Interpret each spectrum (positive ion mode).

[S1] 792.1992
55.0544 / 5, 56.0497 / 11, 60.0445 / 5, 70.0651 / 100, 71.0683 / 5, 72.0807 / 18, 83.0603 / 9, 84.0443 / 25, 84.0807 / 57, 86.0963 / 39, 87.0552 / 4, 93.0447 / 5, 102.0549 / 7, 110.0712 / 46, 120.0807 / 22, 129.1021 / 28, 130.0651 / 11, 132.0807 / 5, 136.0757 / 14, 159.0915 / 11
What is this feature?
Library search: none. No confident formula. By mass alone: 159.0915 C10H11N2+, 136.0757 C8H10NO+, 110.0712 C5H8N3+, 86.0963 C5H12N+, 84.0807 C5H10N+, 84.0443 C4H6NO+, 72.0807 C4H10N+, 70.0651 C4H8N+. Commonly read as 110.0712 (histidine immonium), 86.0963 (leucine or isoleucine immonium), 84.0807 (lysine or pipecolate immonium), though other structures fit. tR 4.8 min.

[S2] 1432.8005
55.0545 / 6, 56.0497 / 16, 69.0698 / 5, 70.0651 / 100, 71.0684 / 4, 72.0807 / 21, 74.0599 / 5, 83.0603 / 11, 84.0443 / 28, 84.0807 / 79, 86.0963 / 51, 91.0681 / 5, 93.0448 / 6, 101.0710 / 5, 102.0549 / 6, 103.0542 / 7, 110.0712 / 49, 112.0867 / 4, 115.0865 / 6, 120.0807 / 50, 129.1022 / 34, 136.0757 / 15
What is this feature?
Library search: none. No confident formula. By mass alone: 136.0757 C8H10NO+, 110.0712 C5H8N3+, 86.0963 C5H12N+, 84.0807 C5H10N+, 84.0443 C4H6NO+, 72.0807 C4H10N+, 70.0651 C4H8N+, 56.0497 C3H6N+. Commonly read as 110.0712 (histidine immonium), 86.0963 (leucine or isoleucine immonium), 84.0807 (lysine or pipecolate immonium), though other structures fit. tR 4.8 min.

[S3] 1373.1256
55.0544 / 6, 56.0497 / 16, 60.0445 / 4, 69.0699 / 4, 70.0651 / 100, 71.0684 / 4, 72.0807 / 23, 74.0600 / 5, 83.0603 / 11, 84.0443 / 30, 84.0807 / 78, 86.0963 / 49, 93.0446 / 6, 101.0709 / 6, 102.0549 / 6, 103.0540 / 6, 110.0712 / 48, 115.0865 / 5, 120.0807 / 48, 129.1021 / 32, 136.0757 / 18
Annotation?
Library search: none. No confident formula. By mass alone: 136.0757 C8H10NO+, 110.0712 C5H8N3+, 86.0963 C5H12N+, 84.0807 C5H10N+, 84.0443 C4H6NO+, 72.0807 C4H10N+, 70.0651 C4H8N+, 56.0497 C3H6N+. Commonly read as 136.0757 (tyrosine immonium), 110.0712 (histidine immonium), 86.0963 (leucine or isoleucine immonium), though other structures fit. tR 4.8 min.

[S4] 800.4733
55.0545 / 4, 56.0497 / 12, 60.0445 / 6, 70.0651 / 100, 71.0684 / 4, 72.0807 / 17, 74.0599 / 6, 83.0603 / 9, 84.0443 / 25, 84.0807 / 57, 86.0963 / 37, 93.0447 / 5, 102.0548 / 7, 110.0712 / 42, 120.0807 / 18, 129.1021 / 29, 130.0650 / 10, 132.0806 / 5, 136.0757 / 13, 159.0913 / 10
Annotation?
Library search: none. No confident formula. By mass alone: 136.0757 C8H10NO+, 110.0712 C5H8N3+, 86.0963 C5H12N+, 84.0807 C5H10N+, 84.0443 C4H6NO+, 72.0807 C4H10N+, 70.0651 C4H8N+, 56.0497 C3H6N+. Commonly read as 110.0712 (histidine immonium), 86.0963 (leucine or isoleucine immonium), 84.0807 (lysine or pipecolate immonium), though other structures fit. tR 4.8 min.

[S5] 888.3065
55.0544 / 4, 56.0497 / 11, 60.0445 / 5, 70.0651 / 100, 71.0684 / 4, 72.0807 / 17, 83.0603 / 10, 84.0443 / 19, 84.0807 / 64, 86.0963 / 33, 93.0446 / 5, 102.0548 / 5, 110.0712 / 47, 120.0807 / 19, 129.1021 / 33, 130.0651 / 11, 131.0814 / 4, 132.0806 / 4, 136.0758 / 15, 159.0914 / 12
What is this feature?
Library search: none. No confident formula. By mass alone: 159.0914 C10H11N2+, 136.0758 C8H10NO+, 110.0712 C5H8N3+, 86.0963 C5H12N+, 84.0807 C5H10N+, 84.0443 C4H6NO+, 72.0807 C4H10N+, 70.0651 C4H8N+. Commonly read as 110.0712 (histidine immonium), 86.0963 (leucine or isoleucine immonium), 84.0807 (lysine or pipecolate immonium), though other structures fit. tR 4.8 min.

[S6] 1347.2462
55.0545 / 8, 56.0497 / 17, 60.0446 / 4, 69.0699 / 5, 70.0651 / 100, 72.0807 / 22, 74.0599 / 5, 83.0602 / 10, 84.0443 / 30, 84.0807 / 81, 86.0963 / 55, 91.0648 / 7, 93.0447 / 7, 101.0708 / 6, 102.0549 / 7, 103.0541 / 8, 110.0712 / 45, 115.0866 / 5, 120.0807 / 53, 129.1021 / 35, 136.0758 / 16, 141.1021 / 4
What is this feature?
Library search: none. No confident formula. By mass alone: 136.0758 C8H10NO+, 110.0712 C5H8N3+, 86.0963 C5H12N+, 84.0807 C5H10N+, 84.0443 C4H6NO+, 72.0807 C4H10N+, 70.0651 C4H8N+, 56.0497 C3H6N+. Commonly read as 136.0758 (tyrosine immonium), 110.0712 (histidine immonium), 86.0963 (leucine or isoleucine immonium), though other structures fit. tR 4.8 min.

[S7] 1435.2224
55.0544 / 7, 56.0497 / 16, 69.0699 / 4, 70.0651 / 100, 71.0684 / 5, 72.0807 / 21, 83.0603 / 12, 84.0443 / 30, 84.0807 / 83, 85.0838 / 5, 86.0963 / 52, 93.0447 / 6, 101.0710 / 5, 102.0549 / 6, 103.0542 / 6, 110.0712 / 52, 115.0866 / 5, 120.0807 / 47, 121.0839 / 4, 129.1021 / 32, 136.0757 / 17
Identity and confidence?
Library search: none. No confident formula. By mass alone: 136.0757 C8H10NO+, 110.0712 C5H8N3+, 86.0963 C5H12N+, 84.0807 C5H10N+, 84.0443 C4H6NO+, 72.0807 C4H10N+, 70.0651 C4H8N+, 56.0497 C3H6N+. Commonly read as 136.0757 (tyrosine immonium), 110.0712 (histidine immonium), 86.0963 (leucine or isoleucine immonium), though other structures fit. tR 4.8 min.

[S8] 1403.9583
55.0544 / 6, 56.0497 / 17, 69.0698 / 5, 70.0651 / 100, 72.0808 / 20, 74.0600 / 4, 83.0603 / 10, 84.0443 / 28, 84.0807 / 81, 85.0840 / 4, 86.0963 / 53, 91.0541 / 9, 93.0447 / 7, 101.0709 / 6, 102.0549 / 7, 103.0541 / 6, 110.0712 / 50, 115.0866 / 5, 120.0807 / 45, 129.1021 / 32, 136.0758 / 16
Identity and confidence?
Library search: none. No confident formula. By mass alone: 136.0758 C8H10NO+, 110.0712 C5H8N3+, 86.0963 C5H12N+, 84.0807 C5H10N+, 84.0443 C4H6NO+, 72.0808 C4H10N+, 70.0651 C4H8N+, 56.0497 C3H6N+. Commonly read as 136.0758 (tyrosine immonium), 110.0712 (histidine immonium), 86.0963 (leucine or isoleucine immonium), though other structures fit. tR 4.8 min.

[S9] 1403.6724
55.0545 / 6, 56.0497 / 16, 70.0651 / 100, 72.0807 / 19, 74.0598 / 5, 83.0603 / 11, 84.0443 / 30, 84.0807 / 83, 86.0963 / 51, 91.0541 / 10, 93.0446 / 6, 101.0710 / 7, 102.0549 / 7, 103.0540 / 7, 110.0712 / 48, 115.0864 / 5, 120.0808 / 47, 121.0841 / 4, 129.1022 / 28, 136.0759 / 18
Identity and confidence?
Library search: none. No confident formula. By mass alone: 136.0759 C8H10NO+, 110.0712 C5H8N3+, 86.0963 C5H12N+, 84.0807 C5H10N+, 84.0443 C4H6NO+, 72.0807 C4H10N+, 70.0651 C4H8N+, 56.0497 C3H6N+. Commonly read as 136.0759 (tyrosine immonium), 110.0712 (histidine immonium), 86.0963 (leucine or isoleucine immonium), though other structures fit. tR 4.8 min.

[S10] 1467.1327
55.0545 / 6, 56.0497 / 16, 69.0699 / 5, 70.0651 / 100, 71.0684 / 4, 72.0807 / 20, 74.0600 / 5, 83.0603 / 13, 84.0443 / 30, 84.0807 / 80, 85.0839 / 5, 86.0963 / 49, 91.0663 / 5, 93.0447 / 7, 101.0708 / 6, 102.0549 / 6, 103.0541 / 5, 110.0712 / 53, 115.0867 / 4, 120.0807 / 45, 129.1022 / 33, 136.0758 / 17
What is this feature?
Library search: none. No confident formula. By mass alone: 136.0758 C8H10NO+, 110.0712 C5H8N3+, 86.0963 C5H12N+, 84.0807 C5H10N+, 84.0443 C4H6NO+, 72.0807 C4H10N+, 70.0651 C4H8N+, 56.0497 C3H6N+. Commonly read as 136.0758 (tyrosine immonium), 110.0712 (histidine immonium), 86.0963 (leucine or isoleucine immonium), though other structures fit. tR 4.9 min.

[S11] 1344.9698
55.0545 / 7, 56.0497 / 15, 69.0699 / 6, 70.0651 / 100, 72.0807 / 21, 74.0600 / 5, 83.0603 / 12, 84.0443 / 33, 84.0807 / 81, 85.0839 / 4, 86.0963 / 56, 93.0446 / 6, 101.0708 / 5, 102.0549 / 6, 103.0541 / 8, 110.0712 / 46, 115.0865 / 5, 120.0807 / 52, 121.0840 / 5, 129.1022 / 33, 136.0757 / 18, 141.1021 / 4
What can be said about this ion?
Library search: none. No confident formula. By mass alone: 136.0757 C8H10NO+, 110.0712 C5H8N3+, 86.0963 C5H12N+, 84.0807 C5H10N+, 84.0443 C4H6NO+, 72.0807 C4H10N+, 70.0651 C4H8N+, 56.0497 C3H6N+. Commonly read as 136.0757 (tyrosine immonium), 110.0712 (histidine immonium), 86.0963 (leucine or isoleucine immonium), though other structures fit. tR 4.9 min.

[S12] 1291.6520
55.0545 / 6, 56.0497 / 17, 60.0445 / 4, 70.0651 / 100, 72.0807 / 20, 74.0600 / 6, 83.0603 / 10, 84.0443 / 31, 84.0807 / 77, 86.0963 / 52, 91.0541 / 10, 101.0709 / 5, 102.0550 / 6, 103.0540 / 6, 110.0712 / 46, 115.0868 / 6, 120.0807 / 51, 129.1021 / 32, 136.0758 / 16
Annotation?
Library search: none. No confident formula. By mass alone: 136.0758 C8H10NO+, 110.0712 C5H8N3+, 86.0963 C5H12N+, 84.0807 C5H10N+, 84.0443 C4H6NO+, 72.0807 C4H10N+, 70.0651 C4H8N+, 56.0497 C3H6N+. Commonly read as 136.0758 (tyrosine immonium), 110.0712 (histidine immonium), 86.0963 (leucine or isoleucine immonium), though other structures fit. tR 4.9 min.

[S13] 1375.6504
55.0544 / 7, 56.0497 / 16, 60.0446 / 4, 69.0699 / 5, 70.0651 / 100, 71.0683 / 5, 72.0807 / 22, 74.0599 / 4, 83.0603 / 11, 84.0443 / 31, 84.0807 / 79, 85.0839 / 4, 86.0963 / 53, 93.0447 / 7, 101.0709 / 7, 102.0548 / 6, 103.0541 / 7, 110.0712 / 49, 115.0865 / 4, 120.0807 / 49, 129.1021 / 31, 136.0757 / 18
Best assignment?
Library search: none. No confident formula. By mass alone: 136.0757 C8H10NO+, 110.0712 C5H8N3+, 86.0963 C5H12N+, 84.0807 C5H10N+, 84.0443 C4H6NO+, 72.0807 C4H10N+, 70.0651 C4H8N+, 56.0497 C3H6N+. Commonly read as 136.0757 (tyrosine immonium), 110.0712 (histidine immonium), 86.0963 (leucine or isoleucine immonium), though other structures fit. tR 4.9 min.

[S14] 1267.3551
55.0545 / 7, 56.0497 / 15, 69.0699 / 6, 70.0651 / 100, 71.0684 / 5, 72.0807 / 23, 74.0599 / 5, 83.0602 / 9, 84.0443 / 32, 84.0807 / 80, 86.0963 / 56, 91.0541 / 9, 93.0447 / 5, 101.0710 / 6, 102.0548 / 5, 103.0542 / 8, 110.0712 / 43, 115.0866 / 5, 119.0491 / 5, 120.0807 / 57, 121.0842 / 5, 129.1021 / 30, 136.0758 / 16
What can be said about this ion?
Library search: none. No confident formula. By mass alone: 136.0758 C8H10NO+, 110.0712 C5H8N3+, 86.0963 C5H12N+, 84.0807 C5H10N+, 84.0443 C4H6NO+, 72.0807 C4H10N+, 70.0651 C4H8N+, 56.0497 C3H6N+. Commonly read as 136.0758 (tyrosine immonium), 110.0712 (histidine immonium), 86.0963 (leucine or isoleucine immonium), though other structures fit. tR 4.9 min.

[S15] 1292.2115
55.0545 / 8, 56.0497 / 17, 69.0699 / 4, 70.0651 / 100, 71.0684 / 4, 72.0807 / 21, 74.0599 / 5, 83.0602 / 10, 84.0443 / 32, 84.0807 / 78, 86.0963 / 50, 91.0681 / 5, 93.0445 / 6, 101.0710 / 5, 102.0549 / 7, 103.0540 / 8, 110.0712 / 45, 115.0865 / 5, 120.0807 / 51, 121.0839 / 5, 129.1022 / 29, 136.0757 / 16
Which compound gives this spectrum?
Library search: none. No confident formula. By mass alone: 136.0757 C8H10NO+, 110.0712 C5H8N3+, 86.0963 C5H12N+, 84.0807 C5H10N+, 84.0443 C4H6NO+, 72.0807 C4H10N+, 70.0651 C4H8N+, 56.0497 C3H6N+. Commonly read as 136.0757 (tyrosine immonium), 110.0712 (histidine immonium), 86.0963 (leucine or isoleucine immonium), though other structures fit. tR 4.9 min.

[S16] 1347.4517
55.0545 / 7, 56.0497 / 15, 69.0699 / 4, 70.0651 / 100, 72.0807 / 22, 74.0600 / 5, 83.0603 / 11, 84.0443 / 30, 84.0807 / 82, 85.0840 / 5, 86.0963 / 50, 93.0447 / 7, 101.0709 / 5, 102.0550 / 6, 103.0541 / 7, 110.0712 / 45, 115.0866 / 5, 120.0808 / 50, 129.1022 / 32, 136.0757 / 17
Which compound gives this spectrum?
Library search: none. No confident formula. By mass alone: 136.0757 C8H10NO+, 110.0712 C5H8N3+, 86.0963 C5H12N+, 84.0807 C5H10N+, 84.0443 C4H6NO+, 72.0807 C4H10N+, 70.0651 C4H8N+, 56.0497 C3H6N+. Commonly read as 136.0757 (tyrosine immonium), 110.0712 (histidine immonium), 86.0963 (leucine or isoleucine immonium), though other structures fit. tR 4.9 min.

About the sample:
Organism or sample type: Mus musculus
MS platform: Q Exactive
Sample metadata: material: liver; extract: 70% methanol
Project: BAAT knockout mouse metabolome
Repository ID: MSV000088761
